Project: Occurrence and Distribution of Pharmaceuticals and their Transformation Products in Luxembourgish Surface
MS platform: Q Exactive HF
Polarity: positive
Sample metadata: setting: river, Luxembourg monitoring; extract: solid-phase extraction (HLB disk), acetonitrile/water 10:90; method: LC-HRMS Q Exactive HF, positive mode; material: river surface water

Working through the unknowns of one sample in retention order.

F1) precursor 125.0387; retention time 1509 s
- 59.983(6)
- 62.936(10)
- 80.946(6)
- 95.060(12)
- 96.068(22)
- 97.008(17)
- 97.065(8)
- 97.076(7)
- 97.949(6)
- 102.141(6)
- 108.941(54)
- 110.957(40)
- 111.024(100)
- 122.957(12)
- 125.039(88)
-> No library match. No confident formula. Neutral losses: C2H4 to 97.008.

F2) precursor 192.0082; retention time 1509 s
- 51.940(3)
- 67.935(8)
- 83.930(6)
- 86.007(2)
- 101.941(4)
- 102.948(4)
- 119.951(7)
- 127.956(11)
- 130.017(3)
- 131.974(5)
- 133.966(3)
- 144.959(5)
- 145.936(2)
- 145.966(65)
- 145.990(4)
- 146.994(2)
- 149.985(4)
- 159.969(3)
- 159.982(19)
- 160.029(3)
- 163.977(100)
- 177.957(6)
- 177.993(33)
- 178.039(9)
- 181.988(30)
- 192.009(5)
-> Reads as inorganic or metal-containing ion.

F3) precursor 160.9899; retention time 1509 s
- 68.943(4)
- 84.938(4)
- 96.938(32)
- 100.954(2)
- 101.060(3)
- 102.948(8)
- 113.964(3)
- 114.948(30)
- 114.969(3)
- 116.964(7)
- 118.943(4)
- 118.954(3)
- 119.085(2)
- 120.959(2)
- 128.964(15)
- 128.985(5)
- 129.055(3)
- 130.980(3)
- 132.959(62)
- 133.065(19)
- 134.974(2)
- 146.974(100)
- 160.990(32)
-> Reads as inorganic or metal-containing ion.
